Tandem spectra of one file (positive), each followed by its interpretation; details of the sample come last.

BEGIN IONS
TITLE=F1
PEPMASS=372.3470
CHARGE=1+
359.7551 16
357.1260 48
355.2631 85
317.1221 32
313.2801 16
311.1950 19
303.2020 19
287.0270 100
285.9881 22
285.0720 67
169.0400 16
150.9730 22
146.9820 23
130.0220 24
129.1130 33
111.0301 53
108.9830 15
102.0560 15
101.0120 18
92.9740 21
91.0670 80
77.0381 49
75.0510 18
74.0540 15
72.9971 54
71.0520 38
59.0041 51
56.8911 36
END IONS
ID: Ion formula probably C22H46NO3+. This scan alone may not settle the call. Much of the strong signal is not assigned to this ion. Elutes at 20.0 min.

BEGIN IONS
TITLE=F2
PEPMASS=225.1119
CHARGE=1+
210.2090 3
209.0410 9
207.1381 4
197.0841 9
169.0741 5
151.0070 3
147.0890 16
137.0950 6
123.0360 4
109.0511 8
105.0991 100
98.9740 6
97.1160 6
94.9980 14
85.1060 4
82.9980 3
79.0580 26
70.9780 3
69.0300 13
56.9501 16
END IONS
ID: The ion is C12H17O4+. This scan alone may not settle the call. Elutes at 20.0 min.

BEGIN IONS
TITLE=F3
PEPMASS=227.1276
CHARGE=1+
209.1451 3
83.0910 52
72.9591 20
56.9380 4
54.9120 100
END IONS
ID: The ion is C12H19O4+. This scan alone may not settle the call. Much of the strong signal is not assigned to this ion. Elutes at 20.0 min.

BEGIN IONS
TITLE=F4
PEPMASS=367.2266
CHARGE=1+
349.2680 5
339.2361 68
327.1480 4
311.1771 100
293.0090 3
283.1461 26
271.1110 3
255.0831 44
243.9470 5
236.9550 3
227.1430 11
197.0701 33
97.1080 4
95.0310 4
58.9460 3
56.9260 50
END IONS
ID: Ion formula probably C24H31O3+. Elutes at 20.0 min.

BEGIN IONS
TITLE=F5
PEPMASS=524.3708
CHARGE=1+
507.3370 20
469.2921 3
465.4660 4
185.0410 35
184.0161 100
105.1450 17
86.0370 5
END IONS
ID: Ion formula probably C26H55NO7P+. Elutes at 20.0 min.
Fragment ions: 184.0161 C7H7NO3P+

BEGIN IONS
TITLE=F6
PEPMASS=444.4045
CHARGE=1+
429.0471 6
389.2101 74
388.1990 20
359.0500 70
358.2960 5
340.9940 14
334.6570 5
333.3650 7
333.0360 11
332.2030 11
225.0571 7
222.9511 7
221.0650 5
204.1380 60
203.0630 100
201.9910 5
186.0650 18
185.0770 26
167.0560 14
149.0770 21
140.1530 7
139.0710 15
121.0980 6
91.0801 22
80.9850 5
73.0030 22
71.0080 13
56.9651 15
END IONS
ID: The ion is C26H54NO4+. This scan alone may not settle the call. Much of the strong signal is not assigned to this ion. Elutes at 20.0 min.

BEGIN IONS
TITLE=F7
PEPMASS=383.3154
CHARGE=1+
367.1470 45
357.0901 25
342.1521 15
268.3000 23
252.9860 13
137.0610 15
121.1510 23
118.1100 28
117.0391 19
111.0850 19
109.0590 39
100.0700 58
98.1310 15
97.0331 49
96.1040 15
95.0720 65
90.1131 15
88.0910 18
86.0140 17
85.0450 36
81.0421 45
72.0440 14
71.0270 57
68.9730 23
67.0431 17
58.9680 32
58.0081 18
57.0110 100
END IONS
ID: Formula: undetermined. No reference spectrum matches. Elutes at 20.0 min.

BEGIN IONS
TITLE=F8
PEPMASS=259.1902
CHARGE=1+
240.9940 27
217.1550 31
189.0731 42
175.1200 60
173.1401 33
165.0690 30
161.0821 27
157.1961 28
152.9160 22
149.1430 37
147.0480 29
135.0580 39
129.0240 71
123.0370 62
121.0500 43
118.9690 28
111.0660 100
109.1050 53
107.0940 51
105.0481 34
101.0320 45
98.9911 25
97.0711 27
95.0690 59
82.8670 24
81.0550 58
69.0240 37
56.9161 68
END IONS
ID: Formula: undetermined. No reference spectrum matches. Elutes at 20.0 min.

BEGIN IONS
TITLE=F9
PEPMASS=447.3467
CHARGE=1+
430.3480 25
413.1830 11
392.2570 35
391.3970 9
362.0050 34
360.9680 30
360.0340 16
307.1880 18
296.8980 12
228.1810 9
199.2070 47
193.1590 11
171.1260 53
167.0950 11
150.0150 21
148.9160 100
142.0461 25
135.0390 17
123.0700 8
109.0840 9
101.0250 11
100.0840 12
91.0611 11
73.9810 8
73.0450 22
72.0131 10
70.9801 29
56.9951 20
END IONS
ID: Ion formula probably C28H47O4+. Much of the strong signal is not assigned to this ion. Elutes at 20.0 min.

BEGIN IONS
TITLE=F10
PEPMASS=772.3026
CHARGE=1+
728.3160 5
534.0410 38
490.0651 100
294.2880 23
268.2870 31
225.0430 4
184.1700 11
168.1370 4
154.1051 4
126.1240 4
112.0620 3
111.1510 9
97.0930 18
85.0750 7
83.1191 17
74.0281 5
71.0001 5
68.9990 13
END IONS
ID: Ion formula probably C35H50NO18+. This scan alone may not settle the call. Elutes at 20.0 min.

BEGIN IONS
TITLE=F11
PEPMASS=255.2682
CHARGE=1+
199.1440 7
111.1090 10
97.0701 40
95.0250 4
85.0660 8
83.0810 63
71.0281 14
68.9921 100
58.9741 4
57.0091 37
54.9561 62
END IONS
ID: The ion is C17H35O+. This scan alone may not settle the call. Much of the strong signal is not assigned to this ion. Elutes at 20.0 min.

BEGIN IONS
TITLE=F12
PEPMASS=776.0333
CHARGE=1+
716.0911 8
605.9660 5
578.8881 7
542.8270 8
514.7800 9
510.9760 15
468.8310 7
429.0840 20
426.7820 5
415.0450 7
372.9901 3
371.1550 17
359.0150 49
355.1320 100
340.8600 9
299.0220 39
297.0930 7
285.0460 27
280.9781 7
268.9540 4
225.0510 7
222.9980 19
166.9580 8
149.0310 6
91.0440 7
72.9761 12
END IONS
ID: Likely siloxane background ion. This scan alone may not settle the call. Elutes at 20.0 min.

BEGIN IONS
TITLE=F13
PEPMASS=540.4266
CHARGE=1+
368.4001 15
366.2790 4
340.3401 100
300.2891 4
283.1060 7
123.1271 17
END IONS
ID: The ion is C31H58NO6+. This scan alone may not settle the call. Elutes at 20.0 min.

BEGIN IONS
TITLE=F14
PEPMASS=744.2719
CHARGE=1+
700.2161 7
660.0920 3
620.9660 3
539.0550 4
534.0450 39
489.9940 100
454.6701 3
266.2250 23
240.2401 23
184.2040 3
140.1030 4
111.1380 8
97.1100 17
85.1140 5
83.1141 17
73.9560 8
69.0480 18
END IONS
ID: Ion formula probably C33H46NO18+. This scan alone may not settle the call. Much of the strong signal is not assigned to this ion. Elutes at 20.0 min.

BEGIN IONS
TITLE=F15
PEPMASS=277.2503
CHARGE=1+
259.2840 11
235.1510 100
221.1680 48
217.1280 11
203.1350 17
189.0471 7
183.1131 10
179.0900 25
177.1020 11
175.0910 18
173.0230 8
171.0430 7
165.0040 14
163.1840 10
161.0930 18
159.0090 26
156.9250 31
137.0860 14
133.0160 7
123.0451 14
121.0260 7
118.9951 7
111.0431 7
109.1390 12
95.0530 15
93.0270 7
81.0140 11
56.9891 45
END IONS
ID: The ion is C17H34NaO+. Another ion of the same compound would help confirm this. Much of the strong signal is not assigned to this ion. Elutes at 20.0 min.

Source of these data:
Organism: Homo sapiens
MS platform: Orbitrap Eclipse
Preparation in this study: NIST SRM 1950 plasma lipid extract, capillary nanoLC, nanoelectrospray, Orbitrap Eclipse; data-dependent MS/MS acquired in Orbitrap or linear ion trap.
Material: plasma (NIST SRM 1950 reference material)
Method: MS/MS in quadrupole linear ion trap
Project: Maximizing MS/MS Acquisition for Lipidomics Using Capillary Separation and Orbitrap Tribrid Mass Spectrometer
